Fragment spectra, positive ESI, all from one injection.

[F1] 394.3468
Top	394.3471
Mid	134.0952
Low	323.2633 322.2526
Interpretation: Composition C28H44N+; not identified further. A better scan would help confirm this. Observed at 10.0 min.

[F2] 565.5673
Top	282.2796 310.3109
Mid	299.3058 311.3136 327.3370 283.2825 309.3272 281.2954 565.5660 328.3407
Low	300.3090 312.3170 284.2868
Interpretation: [M+H]+ of C36H72N2O2; probably N-[2-(hexadecanoylamino)ethyl]octadecanamide, CCCCCCCCCCCCCCCCCC(=O)NCCNC(=O)CCCCCCCCCCCCCCC or a near isomer. Likely class: Fatty Acyls. Observed at 10.1 min.
Ranked candidates for C36H72N2O2 [M+H]+: 0.73 N-[2-(hexadecanoylamino)ethyl]octadecanamide, CCCCCCCCCCCCCCCCCC(=O)NCCNC(=O)CCCCCCCCCCCCCCC; 0.27 something else
Annotated peaks: 281.2954 = C18H37N2+; 282.2796 = C18H36NO+; 299.3058 = C18H39N2O+; 309.3272 = C20H41N2+; 310.3109 = C20H40NO+; 327.3370 = C20H43N2O+; 565.5660 = C36H73N2O2+ precursor

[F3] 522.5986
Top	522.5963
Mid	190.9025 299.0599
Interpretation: Tentative composition C36H76N+. A better scan would help confirm this. Observed at 10.3 min.

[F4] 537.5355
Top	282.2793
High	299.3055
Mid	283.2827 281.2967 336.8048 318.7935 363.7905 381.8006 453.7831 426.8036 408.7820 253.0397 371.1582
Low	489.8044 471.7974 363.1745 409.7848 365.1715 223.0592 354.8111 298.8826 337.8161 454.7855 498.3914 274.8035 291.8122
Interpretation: [M+H]+ of C34H68N2O2; a weak lead is N-[2-(hexadecanoylamino)ethyl]hexadecanamide, CCCCCCCCCCCCCCCC(=O)NCCNC(=O)CCCCCCCCCCCCCCC or something close to it. Likely class: Fatty Acyls. Observed at 10.5 min.
Ranked candidates for C34H68N2O2 [M+H]+: 0.64 N-[2-(hexadecanoylamino)ethyl]hexadecanamide, CCCCCCCCCCCCCCCC(=O)NCCNC(=O)CCCCCCCCCCCCCCC; 0.36 something else
Annotated peaks: 282.2793 = C18H36NO+; 299.3055 = C18H39N2O+

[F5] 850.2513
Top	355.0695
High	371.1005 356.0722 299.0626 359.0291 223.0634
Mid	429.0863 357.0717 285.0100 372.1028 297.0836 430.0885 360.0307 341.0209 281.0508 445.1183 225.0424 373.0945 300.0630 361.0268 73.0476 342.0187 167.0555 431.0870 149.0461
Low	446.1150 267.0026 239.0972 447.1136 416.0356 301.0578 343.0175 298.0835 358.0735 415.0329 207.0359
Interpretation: Reads as siloxane background ion. Observed at 10.5 min.

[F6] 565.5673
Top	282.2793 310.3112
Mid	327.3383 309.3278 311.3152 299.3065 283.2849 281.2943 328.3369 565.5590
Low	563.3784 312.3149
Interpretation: [M+H]+ of C36H72N2O2; probably N-[2-(hexadecanoylamino)ethyl]octadecanamide, CCCCCCCCCCCCCCCCCC(=O)NCCNC(=O)CCCCCCCCCCCCCCC or a near isomer. Likely class: Fatty Acyls. Observed at 10.6 min.
Ranked candidates for C36H72N2O2 [M+H]+: 0.73 N-[2-(hexadecanoylamino)ethyl]octadecanamide, CCCCCCCCCCCCCCCCCC(=O)NCCNC(=O)CCCCCCCCCCCCCCC; 0.27 something else
Annotated peaks: 281.2943 = C18H37N2+; 282.2793 = C18H36NO+; 299.3065 = C18H39N2O+; 310.3112 = C20H40NO+; 327.3383 = C20H43N2O+

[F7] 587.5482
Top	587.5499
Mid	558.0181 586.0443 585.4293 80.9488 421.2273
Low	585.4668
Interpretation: Composition C36H72N2NaO2+; not identified further. This ion alone may not settle the call. Observed at 10.6 min.

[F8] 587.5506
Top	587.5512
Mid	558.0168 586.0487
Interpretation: Composition C36H72N2NaO2+; not identified further. This ion alone may not settle the call. Observed at 10.6 min.

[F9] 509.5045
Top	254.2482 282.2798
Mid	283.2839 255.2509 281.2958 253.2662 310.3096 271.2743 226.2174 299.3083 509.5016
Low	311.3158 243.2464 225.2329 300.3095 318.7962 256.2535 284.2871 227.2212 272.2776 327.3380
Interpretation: [M+H]+ of C32H64N2O2; a weak lead is N-[2-(tetradecanoylamino)ethyl]hexadecanamide, CCCCCCCCCCCCCCCC(=O)NCCNC(=O)CCCCCCCCCCCCC or something close to it. Likely class: Fatty Acyls. Observed at 10.7 min.
Ranked candidates for C32H64N2O2 [M+H]+: 0.50 N-[2-(tetradecanoylamino)ethyl]hexadecanamide, CCCCCCCCCCCCCCCC(=O)NCCNC(=O)CCCCCCCCCCCCC; 0.50 something else
Annotated peaks: 226.2174 = C14H28NO+; 254.2482 = C16H32NO+; 271.2743 = C16H35N2O+; 281.2958 = C18H37N2+; 282.2798 = C18H36NO+; 310.3096 = C20H40NO+; 509.5016 = C32H65N2O2+ precursor

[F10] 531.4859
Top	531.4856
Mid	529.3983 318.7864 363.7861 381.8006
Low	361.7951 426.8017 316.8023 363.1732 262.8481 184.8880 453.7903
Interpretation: Composition C32H64N2NaO2+; not identified further. This ion alone may not settle the call. Observed at 10.8 min.

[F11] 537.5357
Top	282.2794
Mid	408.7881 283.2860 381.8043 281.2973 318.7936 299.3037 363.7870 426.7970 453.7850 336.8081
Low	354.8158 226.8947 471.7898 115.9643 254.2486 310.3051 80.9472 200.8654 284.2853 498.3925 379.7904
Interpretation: [M+H]+ of C34H68N2O2; a weak lead is N-[2-(hexadecanoylamino)ethyl]hexadecanamide, CCCCCCCCCCCCCCCC(=O)NCCNC(=O)CCCCCCCCCCCCCCC or something close to it. Likely class: Fatty Acyls. Observed at 11.0 min.
Ranked candidates for C34H68N2O2 [M+H]+: 0.65 N-[2-(hexadecanoylamino)ethyl]hexadecanamide, CCCCCCCCCCCCCCCC(=O)NCCNC(=O)CCCCCCCCCCCCCCC; 0.35 something else
Annotated peaks: 282.2794 = C18H36NO+

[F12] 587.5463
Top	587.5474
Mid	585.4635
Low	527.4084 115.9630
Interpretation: Reads as inorganic or metal-containing ion. A better scan would help confirm this. Observed at 11.2 min.

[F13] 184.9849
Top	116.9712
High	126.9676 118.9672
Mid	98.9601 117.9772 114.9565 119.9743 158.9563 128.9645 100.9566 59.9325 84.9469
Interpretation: Reads as inorganic or metal-containing ion. Observed at 11.3 min.

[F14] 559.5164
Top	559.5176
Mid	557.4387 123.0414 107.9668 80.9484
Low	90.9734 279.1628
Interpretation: Reads as inorganic or metal-containing ion. A better scan would help confirm this. Observed at 11.4 min.

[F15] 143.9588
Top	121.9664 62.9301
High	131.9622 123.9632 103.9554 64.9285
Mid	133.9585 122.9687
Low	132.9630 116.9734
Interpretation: Reads as inorganic or metal-containing ion. Observed at 11.4 min.

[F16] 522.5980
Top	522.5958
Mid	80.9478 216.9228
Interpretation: Tentative composition C36H76N+. Observed at 11.5 min.

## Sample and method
Species: Acinonyx jubatus
MS platform: maXis
Preparation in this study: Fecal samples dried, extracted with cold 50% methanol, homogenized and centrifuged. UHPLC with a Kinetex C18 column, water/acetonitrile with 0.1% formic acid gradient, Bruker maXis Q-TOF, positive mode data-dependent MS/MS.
Treatment: diet transition phase 2
Method: C18 UHPLC, maXis Q-TOF, positive mode
Extract: 50% methanol
Material: feces
Study: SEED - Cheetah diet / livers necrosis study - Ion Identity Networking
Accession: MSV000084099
